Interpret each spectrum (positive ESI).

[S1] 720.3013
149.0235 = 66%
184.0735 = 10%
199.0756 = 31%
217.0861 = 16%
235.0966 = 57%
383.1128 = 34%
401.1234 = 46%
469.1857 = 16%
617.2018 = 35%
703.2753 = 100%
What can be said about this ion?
Best ion formula, uncertain: C39H46NO12+. tR 19.8 min.
Peaks: m/z 149.0235 C8H5O3+; m/z 199.0756 C13H11O2+; m/z 217.0861 C13H13O3+; m/z 235.0966 C13H15O4+; m/z 383.1128 C21H19O7+; m/z 401.1234 C21H21O8+; m/z 469.1857 C26H29O8+; m/z 617.2018 C34H33O11+; m/z 703.2753 C39H43O12+

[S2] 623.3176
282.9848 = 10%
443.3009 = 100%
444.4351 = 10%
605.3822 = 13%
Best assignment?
Tentatively the lipid LPI 18:0 (C27H53O12P, [M+Na]+). This scan alone may not settle the call. tR 20.0 min.
Peaks: m/z 443.3009 C24H43O7+

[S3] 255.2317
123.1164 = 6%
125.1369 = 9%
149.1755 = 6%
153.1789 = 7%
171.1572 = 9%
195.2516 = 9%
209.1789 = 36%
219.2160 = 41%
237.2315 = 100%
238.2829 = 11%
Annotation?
Ion formula C16H31O2+; adduct and structure open. This scan alone may not settle the call. Some main peaks are unassigned, so the spectrum may be mixed. tR 20.0 min.

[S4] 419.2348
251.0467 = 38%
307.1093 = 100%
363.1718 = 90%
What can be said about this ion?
Tentatively CC(C)(C)c1ccc(OP(=O)(O)Oc2ccccc2C(C)(C)C)c(C(C)(C)C)c1 or a related isomer (C24H35O4P, [M+H]+). Class: Organic phosphoric acids and derivatives. tR 19.3 min.
Chance of each structure for C24H35O4P [M+H]+: 11% CC(C)(C)c1ccc(OP(=O)(O)Oc2ccccc2C(C)(C)C)c(C(C)(C)C)c1; 5% CC(C)(C)c1ccc(OP(=O)(O)Oc2ccc(C(C)(C)C)cc2C(C)(C)C)cc1 (in silico); 84% something else
Peaks: m/z 251.0467 C12H12O4P+; m/z 307.1093 C16H20O4P+; m/z 363.1718 C20H28O4P+

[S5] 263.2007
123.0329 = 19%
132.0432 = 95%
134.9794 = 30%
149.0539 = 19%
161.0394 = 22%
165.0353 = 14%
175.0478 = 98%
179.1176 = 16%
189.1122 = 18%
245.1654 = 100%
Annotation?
Ion formula C17H27O2+; adduct and structure open. This scan alone may not settle the call. Some main peaks are unassigned, so the spectrum may be mixed. tR 19.8 min.

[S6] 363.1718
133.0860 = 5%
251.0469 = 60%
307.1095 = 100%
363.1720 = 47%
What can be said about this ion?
Ion C20H28O4P+, likely [M+H]+ of C20H27O4P; structure open. tR 19.5 min.
Chance of each structure for C20H27O4P [M+H]+: 28% bis(4-tert-butylphenyl) hydrogen phosphate, CC(C)(C)c1ccc(OP(=O)(O)Oc2ccc(C(C)(C)C)cc2)cc1; 8% bis(2-tert-butylphenyl) hydrogen phosphate, CC(C)(C)c1ccccc1OP(=O)(O)Oc1ccccc1C(C)(C)C; 64% something else
Peaks: m/z 251.0469 C12H12O4P+; m/z 307.1095 C16H20O4P+; m/z 363.1720 precursor

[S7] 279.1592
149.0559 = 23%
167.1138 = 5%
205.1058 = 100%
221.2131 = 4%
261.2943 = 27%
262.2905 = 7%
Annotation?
Ion formula C16H23O4+; adduct and structure open. This scan alone may not settle the call. Some main peaks are unassigned, so the spectrum may be mixed. tR 19.6 min.

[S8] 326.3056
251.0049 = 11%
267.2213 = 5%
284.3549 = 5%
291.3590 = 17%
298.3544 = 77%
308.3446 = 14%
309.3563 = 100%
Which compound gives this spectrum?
Best ion formula, uncertain: C20H40NO2+. Some main peaks are unassigned, so the spectrum may be mixed. tR 19.7 min.

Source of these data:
Sample origin: Homo sapiens
Mass spectrometer: LTQ Orbitrap Velos
Treatment: icMERS-CoV infection
Time: 48 h
Material: primary lung fibroblasts
Method: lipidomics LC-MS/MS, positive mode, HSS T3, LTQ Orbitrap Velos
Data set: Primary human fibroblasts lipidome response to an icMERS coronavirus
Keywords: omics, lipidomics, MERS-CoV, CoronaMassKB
